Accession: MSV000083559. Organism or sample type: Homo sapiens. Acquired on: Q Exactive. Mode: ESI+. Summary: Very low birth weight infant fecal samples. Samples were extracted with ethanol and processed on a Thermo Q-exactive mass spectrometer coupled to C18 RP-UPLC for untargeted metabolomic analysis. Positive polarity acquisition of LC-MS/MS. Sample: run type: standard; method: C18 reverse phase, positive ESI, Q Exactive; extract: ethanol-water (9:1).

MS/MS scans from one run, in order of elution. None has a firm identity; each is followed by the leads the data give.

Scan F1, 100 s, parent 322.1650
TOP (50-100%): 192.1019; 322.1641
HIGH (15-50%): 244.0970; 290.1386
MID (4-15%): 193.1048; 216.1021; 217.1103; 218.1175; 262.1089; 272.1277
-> Best ion formula, uncertain: C17H24NO5+. (p = 0.68).
Peak formulas, by exact mass: 192.1019 C11H14NO2+ | 216.1021 C13H14NO2+ | 218.1175 C13H16NO2+ | 244.0970 C14H14NO3+ (C3H10O2 lost) | 262.1089 C14H16NO4+ (C3H8O lost) | 272.1277 C16H18NO3+ (CH6O2 lost) | 290.1386 C16H20NO4+ (CH4O lost) | 322.1641 precursor

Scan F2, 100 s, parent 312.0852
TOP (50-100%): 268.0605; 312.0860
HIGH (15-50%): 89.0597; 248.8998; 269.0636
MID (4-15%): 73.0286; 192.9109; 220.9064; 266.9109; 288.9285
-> Fragments with one fitting formula: 89.0597 C4H9O2+, 73.0286 C3H5O2+. Possible markers: 89.0597 (polyethylene glycol unit).

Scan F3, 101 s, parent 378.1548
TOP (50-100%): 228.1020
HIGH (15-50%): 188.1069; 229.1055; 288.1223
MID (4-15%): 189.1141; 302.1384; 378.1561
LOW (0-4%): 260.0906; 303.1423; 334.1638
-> Best ion formula, uncertain: C19H24NO7+. Another ion of the same compound would help confirm this. (p = 0.72).
Peak formulas, by exact mass: 188.1069 C12H14NO+ | 228.1020 C14H14NO2+ | 288.1223 C16H18NO4+ (C3H6O3 lost) | 302.1384 C17H20NO4+ (C2H4O3 lost) | 378.1561 precursor

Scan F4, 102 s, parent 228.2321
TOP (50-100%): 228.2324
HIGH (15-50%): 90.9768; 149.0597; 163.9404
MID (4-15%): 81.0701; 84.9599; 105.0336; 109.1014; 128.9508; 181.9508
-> Best ion formula, uncertain: C14H30NO+. This scan alone may not settle the call. Some main peaks are unassigned, so the spectrum may be mixed.

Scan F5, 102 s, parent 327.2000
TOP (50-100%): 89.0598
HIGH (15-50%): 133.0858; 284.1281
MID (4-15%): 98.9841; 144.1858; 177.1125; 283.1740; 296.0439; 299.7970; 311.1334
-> [M+H]+ of C14H30O8; best candidate, uncertain: heptaethylene glycol, OCCOCCOCCOCCOCCOCCOCCO. Class: Organooxygen compounds. (p = 0.56).
Candidates for C14H30O8 [M+H]+, with the chance of each: 56% heptaethylene glycol, OCCOCCOCCOCCOCCOCCOCCO | 44% not listed
Peak formulas, by exact mass: 89.0598 C4H9O2+ | 133.0858 C6H13O3+ | 177.1125 C8H17O4+ | 283.1740 C12H27O7+ (C2H4O lost)

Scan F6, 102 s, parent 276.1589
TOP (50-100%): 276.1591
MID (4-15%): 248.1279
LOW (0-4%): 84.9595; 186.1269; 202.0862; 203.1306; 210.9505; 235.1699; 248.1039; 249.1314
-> Best ion formula, uncertain: C16H22NO3+. (p = 0.67).
Peak formulas, by exact mass: 186.1269 C13H16N+ (C3H6O3 lost) | 202.0862 C12H12NO2+ (C4H10O lost) | 248.1279 C14H18NO3+ (C2H4 lost) | 276.1591 precursor

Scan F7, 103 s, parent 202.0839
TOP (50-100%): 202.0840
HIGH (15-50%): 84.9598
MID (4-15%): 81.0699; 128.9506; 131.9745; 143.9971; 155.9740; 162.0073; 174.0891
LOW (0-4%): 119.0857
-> Composition C10H13NNaO2+; not identified further. Another ion of the same compound would help confirm this.

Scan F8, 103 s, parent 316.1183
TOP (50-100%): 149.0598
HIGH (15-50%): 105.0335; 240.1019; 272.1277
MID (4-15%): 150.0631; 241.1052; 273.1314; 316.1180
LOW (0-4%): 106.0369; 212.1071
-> C17H18NO5+; most likely C17H17NO5 as [M+H]+. No structure assigned. (p = 0.89).
Peak formulas, by exact mass: 105.0335 C7H5O+ | 149.0598 C9H9O2+ | 240.1019 C15H14NO2+ (C2H4O3 lost) | 272.1277 C16H18NO3+ (CO2 lost) | 316.1180 precursor

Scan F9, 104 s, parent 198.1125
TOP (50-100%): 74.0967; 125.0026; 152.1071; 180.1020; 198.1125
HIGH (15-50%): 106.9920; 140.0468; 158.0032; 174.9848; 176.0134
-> C10H16NO3+; most likely C10H15NO3 as [M+H]+. No structure assigned. (p = 0.82).
Peak formulas, by exact mass: 74.0967 C4H12N+ | 152.1071 C9H14NO+ (CH2O2 lost) | 180.1020 C10H14NO2+ (H2O lost) | 198.1125 precursor

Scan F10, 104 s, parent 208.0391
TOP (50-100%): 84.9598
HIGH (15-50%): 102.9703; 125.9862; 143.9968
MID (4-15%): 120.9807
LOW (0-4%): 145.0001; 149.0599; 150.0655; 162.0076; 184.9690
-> Likely calcium adduct ion: CaC7H10N3O2+. (p = 0.80)

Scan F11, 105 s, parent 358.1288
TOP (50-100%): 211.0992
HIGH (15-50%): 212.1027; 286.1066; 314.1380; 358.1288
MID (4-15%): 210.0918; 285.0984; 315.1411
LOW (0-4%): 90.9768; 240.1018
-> Losses from the precursor: CO2 to 314.1380. Tentative formulas, best first: C19H20NO6+ 0.85. Top candidate: [M+H]+ of C19H19NO6. Under C19H20NO6+: assigned ions: 314.1380 C18H20NO4+, 286.1066 C16H16NO4+, 210.0918 C14H12NO+.

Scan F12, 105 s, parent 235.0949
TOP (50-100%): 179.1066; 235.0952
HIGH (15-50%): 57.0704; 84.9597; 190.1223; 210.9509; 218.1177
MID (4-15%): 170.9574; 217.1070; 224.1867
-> Composition C13H15O4+; not identified further. This scan alone may not settle the call.

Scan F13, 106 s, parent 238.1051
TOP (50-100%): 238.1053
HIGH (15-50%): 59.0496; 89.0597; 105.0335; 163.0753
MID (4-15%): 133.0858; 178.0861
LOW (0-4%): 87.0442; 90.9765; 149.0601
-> C10H17NNaO4+; most likely C10H17NO4 as [M+Na]+. No structure assigned. Another ion of the same compound would help confirm this. (p = 0.87).
Peak formulas, by exact mass: 59.0496 C3H7O+ | 87.0442 C4H7O2+ | 89.0597 C4H9O2+ | 105.0335 C7H5O+ | 133.0858 C6H13O3+ | 149.0601 C9H9O2+ (CH8NNaO2 lost) | 163.0753 C10H11O2+ (H6NNaO2 lost) | 178.0861 C10H12NO2+ (H5NaO2 lost) | 238.1053 precursor

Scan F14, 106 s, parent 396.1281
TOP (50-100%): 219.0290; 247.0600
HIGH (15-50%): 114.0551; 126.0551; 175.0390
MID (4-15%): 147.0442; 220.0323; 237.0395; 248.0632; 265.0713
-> Best ion formula, uncertain: C18H22NO9+. Another ion of the same compound would help confirm this. (p = 0.61).
Peak formulas, by exact mass: 114.0551 C5H8NO2+ | 126.0551 C6H8NO2+ | 147.0442 C9H7O2+ | 175.0390 C10H7O3+ | 219.0290 C11H7O5+ | 237.0395 C11H9O6+ | 247.0600 C13H11O5+ | 265.0713 C13H13O6+

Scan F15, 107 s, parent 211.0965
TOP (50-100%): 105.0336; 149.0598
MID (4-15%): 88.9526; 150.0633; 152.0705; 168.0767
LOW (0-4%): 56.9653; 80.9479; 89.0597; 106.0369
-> [M+H]+ of C11H14O4; a weak lead is 2-(2-Hydroxyethoxy)ethyl benzoate, O=C(OCCOCCO)c1ccccc1 or something close to it. Class: Benzene and substituted derivatives. (p = 0.52).
Candidates for C11H14O4 [M+H]+, with the chance of each: 44% 2-(2-Hydroxyethoxy)ethyl benzoate, O=C(OCCOCCO)c1ccccc1 | 56% not listed
Peak formulas, by exact mass: 105.0336 C7H5O+ | 149.0598 C9H9O2+ (C2H6O2 lost)

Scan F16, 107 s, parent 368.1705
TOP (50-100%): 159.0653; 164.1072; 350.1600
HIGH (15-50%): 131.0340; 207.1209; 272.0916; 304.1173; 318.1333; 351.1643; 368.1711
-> C18H26NO7+; most likely C18H25NO7 as [M+H]+. No structure assigned. (p = 0.84).
Peak formulas, by exact mass: 131.0340 C5H7O4+ | 159.0653 C7H11O4+ | 164.1072 C10H14NO+ | 272.0916 C15H14NO4+ (C3H12O3 lost) | 304.1173 C16H18NO5+ (C2H8O2 lost) | 318.1333 C17H20NO5+ (CH6O2 lost) | 350.1600 C18H24NO6+ (H2O lost) | 368.1711 precursor

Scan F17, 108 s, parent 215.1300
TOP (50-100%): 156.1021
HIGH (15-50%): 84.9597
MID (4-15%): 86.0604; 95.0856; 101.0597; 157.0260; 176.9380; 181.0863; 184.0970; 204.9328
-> Fragments with one fitting formula: 95.0856 C7H11+.

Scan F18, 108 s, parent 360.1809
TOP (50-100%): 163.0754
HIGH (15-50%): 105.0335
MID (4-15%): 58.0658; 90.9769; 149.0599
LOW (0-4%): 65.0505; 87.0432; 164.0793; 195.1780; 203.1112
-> [M+NH4]+ of C20H22O5; best candidate, uncertain: Di(propylene glycol) dibenzoate, CC(COCC(C)OC(=O)c1ccccc1)OC(=O)c1ccccc1. Class: Benzene and substituted derivatives. (p = 0.62).
Candidates for C20H22O5 [M+NH4]+, with the chance of each: 62% Di(propylene glycol) dibenzoate, CC(COCC(C)OC(=O)c1ccccc1)OC(=O)c1ccccc1 | 14% 2-(2-benzoyloxypropoxy)propyl benzoate, CC(COC(=O)c1ccccc1)OCC(C)OC(=O)c1ccccc1 | 6% 2-(1-benzoyloxypropan-2-yloxy)propyl benzoate, CC(COC(=O)c1ccccc1)OC(C)COC(=O)c1ccccc1 | 4% 3-(3-benzoyloxypropoxy)propyl benzoate, O=C(OCCCOCCCOC(=O)c1ccccc1)c1ccccc1 | 14% not listed
Peak formulas, by exact mass: 105.0335 C7H5O+ | 149.0599 C9H9O2+ | 163.0754 C10H11O2+

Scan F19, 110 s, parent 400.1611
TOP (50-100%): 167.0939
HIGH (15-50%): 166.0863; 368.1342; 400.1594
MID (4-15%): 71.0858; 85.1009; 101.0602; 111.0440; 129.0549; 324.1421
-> Best ion formula, uncertain: C18H26NO9+. (p = 0.53).
Peak formulas, by exact mass: 71.0858 C5H11+ | 85.1009 C6H13+ | 101.0602 C5H9O2+ | 111.0440 C6H7O2+ | 129.0549 C6H9O3+ | 166.0863 C9H12NO2+ | 368.1342 C17H22NO8+ (CH4O lost) | 400.1594 precursor

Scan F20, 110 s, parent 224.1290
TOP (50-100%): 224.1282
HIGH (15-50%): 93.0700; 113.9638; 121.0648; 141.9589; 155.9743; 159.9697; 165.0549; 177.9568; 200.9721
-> Best ion formula, uncertain: C12H18NO3+.

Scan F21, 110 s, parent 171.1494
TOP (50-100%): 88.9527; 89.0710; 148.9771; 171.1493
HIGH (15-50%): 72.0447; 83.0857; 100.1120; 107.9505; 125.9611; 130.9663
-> C9H19N2O+; most likely C9H18N2O as [M+H]+. No structure assigned. Some main peaks are unassigned, so the spectrum may be mixed.

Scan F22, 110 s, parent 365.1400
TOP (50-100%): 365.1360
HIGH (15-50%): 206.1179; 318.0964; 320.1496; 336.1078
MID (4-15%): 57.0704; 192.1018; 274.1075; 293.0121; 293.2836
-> Best ion formula, uncertain: C18H22NO7+. The selected precursor is its M+1 isotope peak. (p = 0.68)

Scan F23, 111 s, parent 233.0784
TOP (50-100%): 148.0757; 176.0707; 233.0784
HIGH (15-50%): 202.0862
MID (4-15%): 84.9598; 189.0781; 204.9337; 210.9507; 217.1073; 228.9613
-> Best ion formula, uncertain: C11H14NaO4+. This scan alone may not settle the call.

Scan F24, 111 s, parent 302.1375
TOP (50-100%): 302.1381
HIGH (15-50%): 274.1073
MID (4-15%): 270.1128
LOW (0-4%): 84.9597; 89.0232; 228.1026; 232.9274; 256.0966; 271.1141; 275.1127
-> Losses from the precursor: C2H4 to 274.1073, CH4O to 270.1128. Fragments with one fitting formula: 89.0232 C3H5O3+. Tentative formulas, best first: C17H20NO4+ 0.47.

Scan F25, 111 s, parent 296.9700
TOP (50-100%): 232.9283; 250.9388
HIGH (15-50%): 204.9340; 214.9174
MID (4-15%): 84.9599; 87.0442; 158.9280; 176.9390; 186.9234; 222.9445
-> Reads as inorganic or metal-containing ion. (p = 0.80)

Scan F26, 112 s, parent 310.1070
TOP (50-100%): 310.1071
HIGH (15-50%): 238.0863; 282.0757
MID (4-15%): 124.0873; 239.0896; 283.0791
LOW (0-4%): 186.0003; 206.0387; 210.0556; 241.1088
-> Best ion formula, uncertain: C18H16NO4+. (p = 0.58).
Peak formulas, by exact mass: 210.0556 C13H8NO2+ | 238.0863 C15H12NO2+ (C3H4O2 lost) | 282.0757 C16H12NO4+ (C2H4 lost) | 310.1071 precursor

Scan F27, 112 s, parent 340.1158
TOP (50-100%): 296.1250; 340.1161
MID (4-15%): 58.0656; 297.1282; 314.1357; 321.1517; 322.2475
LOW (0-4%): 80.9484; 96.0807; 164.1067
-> Losses from the precursor: CO2 to 296.1250. Fragments with one fitting formula: 58.0656 C3H8N+. Tentative formulas, best first: C12H23NO8P+ 0.14; C17H19NNaO5+ 0.08.

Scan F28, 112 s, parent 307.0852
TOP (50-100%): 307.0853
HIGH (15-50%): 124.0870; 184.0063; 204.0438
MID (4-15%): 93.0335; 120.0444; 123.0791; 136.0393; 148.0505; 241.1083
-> [M+H]+ of C13H14N4O3S, probably Cc1cc(C)nc(NS(=O)(=O)c2ccc(NC=O)cc2)n1. (p = 0.73).
Candidates for C13H14N4O3S [M+H]+, with the chance of each: 73% Cc1cc(C)nc(NS(=O)(=O)c2ccc(NC=O)cc2)n1 | 27% not listed
Peak formulas, by exact mass: 93.0335 C6H5O+ | 120.0444 C7H6NO+ from *c1ccc(NC=O)cc1 | 124.0870 C6H10N3+ from *Nc1nc(C)cc(C)n1 | 136.0393 C7H6NO2+ | 148.0505 C7H6N3O+ | 184.0063 C7H6NO3S+ from *S(=O)(=O)c1ccc(NC=O)cc1 | 204.0438 C6H10N3O3S+ | 241.1083 C13H13N4O+ (H2O2S lost) | 307.0853 precursor

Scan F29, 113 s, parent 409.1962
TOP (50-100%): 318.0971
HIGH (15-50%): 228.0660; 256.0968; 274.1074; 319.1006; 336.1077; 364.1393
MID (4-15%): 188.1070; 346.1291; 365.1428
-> Composition C20H29N2O7+; not identified further. This scan alone may not settle the call. Some main peaks are unassigned, so the spectrum may be mixed.

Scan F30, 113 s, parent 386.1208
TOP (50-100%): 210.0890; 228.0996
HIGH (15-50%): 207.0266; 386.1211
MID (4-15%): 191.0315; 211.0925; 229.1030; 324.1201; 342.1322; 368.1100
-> C18H21NNaO7+; most likely C18H21NO7 as [M+Na]+. No structure assigned. (p = 0.71).
Peak formulas, by exact mass: 191.0315 C8H8NaO4+ | 207.0266 C8H8NaO5+ | 210.0890 C12H13NNaO+ | 228.0996 C12H15NNaO2+ | 324.1201 C17H19NNaO4+ (CH2O3 lost) | 342.1322 C17H21NNaO5+ (CO2 lost) | 368.1100 C18H19NNaO6+ (H2O lost) | 386.1211 precursor

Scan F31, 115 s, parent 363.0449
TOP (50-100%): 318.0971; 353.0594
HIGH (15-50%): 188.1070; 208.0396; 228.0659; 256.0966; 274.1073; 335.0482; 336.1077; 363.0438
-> Reads as metal adduct ion. (p = 0.62)

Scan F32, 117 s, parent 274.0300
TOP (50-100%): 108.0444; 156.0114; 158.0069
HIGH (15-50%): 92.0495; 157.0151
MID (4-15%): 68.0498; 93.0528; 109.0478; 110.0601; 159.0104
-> Fragments with one fitting formula: 92.0495 C6H6N+. Tentative formulas, best first: C12H8N3O3S+ 0.13.

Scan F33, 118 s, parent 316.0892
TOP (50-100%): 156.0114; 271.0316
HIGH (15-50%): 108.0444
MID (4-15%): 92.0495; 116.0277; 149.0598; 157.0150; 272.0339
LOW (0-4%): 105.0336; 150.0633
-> Losses from the precursor: C2H7N to 271.0316. Fragments with one fitting formula: 92.0495 C6H6N+.

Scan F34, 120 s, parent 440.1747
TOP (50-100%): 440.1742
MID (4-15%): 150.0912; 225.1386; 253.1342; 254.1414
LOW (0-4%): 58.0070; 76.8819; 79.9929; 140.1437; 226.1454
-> Best ion formula, uncertain: C24H26NO7+. This scan alone may not settle the call.
